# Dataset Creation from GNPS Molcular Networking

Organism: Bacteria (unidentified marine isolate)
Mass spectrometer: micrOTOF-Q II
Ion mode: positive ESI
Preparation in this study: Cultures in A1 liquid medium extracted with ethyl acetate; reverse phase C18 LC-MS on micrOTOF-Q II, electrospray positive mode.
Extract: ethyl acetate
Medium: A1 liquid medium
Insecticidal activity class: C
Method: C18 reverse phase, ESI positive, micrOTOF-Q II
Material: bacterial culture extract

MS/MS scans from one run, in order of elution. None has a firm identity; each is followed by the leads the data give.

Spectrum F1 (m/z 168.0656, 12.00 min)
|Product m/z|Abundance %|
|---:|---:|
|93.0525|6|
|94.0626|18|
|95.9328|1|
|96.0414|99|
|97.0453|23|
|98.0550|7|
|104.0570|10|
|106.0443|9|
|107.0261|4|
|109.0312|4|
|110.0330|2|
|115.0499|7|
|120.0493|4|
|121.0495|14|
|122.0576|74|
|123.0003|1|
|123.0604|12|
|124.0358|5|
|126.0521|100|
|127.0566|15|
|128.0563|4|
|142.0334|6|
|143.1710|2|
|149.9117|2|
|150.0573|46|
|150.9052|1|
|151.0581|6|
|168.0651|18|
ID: Composition C8H10NO3+; not identified further. A better scan would help confirm this. Much of the strong signal is not assigned to this ion.

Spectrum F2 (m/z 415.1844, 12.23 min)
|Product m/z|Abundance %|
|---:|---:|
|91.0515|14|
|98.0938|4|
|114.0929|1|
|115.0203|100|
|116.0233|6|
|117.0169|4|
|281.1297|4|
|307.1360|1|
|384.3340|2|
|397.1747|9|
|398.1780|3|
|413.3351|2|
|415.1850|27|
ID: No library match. Tentative formulas, best first: C23H28FN2O2S+ (score 0.11, explains 81%).

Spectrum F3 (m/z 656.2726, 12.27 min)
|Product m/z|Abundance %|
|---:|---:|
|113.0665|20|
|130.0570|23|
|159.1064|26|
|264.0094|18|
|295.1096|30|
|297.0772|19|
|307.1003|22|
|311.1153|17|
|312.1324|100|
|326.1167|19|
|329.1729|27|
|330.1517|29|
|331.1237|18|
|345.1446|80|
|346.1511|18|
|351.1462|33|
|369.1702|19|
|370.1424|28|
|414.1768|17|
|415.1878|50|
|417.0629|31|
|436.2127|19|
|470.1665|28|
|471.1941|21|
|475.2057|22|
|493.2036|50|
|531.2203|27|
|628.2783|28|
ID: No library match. No confident formula. Mass differences fit CO to 628.2783.

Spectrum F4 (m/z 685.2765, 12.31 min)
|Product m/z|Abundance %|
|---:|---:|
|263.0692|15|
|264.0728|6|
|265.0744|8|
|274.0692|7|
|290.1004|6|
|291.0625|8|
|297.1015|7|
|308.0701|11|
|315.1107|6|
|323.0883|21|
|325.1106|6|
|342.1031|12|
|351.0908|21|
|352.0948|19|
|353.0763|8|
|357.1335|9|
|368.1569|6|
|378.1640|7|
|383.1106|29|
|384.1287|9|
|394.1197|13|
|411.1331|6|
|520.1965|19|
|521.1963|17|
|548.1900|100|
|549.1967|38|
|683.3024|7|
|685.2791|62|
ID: Main product ions: 549.1967 C33H29N2O6+, 548.1900 C30H30NO9+, 520.1965 C29H30NO8+, 352.0948 C23H14NO3+. [M+H]+ of C38H40N2O10; probably COc1cc(C2c3c(cc(OC)c(O)c3OC)C=C(C(=O)NCCc3ccc(O)cc3)C2C(=O)NCCc2ccc(O)cc2)cc(OC)c1O or a near isomer. Likely class: Aryltetralin lignans. (p = 0.74).
Candidates for C38H40N2O10 [M+H]+, with the chance of each: COc1cc(C2c3c(cc(OC)c(O)c3OC)C=C(C(=O)NCCc3ccc(O)cc3)C2C(=O)NCCc2ccc(O)cc2)cc(OC)c1O 43%; COc1cc(C2c3c(cc(OC)c(OC)c3OC)C=C(C(=O)NCCc3ccc(O)cc3)C2C(=O)NCCc2ccc(O)cc2)cc(O)c1O (in silico) 4%; CCN(C(=O)C1=Cc2cc(OC)c(O)c(OC)c2C(c2cc(OC)c(O)c(OC)c2)C1C(=O)N(CC)c1ccc(O)cc1)c1ccc(O)cc1 3%; something else 50%

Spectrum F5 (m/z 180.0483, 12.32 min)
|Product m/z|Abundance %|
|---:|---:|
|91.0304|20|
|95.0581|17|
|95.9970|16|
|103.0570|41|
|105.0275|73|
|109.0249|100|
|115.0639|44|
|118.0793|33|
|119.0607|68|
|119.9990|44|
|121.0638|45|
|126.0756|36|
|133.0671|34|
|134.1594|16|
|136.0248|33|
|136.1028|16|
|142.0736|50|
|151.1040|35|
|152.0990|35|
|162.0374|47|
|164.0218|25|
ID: Best ion formula, uncertain: C9H10NOS+. A better scan would help confirm this. Much of the strong signal is not assigned to this ion.

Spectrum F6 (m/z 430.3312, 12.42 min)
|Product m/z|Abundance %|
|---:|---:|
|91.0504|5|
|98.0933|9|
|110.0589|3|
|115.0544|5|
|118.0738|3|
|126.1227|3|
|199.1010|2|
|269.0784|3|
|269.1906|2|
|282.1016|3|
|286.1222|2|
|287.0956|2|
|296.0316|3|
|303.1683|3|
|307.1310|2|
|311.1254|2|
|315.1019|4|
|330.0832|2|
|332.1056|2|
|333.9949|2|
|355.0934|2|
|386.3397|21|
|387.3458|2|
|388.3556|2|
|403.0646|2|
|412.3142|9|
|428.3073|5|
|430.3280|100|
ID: Main product ions: 412.3142 C27H42NO2+, 386.3397 C26H44NO+, 115.0544 C9H7+. Best ion formula, uncertain: C27H44NO3+.

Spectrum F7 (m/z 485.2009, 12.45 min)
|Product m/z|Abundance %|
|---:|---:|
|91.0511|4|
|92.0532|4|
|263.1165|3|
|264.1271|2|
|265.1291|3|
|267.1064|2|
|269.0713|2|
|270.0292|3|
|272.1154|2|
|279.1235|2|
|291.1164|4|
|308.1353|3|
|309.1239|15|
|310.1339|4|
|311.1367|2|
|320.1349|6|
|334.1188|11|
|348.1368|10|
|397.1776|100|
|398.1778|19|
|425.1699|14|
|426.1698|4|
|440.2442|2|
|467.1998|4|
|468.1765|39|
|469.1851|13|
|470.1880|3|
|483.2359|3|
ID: Fragment formulas: 468.1765 C24H26N3O7+, 425.1699 C23H25N2O6+, 397.1776 C22H25N2O5+. Best ion formula, uncertain: C24H29N4O7+. (p = 0.51)

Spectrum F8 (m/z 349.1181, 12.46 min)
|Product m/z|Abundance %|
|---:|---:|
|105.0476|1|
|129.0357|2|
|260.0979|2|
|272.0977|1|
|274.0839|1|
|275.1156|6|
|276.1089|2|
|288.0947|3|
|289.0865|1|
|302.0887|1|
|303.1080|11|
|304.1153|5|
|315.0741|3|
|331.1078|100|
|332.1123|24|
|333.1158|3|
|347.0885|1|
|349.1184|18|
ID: Peaks explained: 331.1078 C20H15N2O3+, 303.1080 C19H15N2O2+, 275.1156 C18H15N2O+. Ion C20H17N2O4+, likely [M+H]+ of C20H16N2O4; structure open. (p = 0.80)
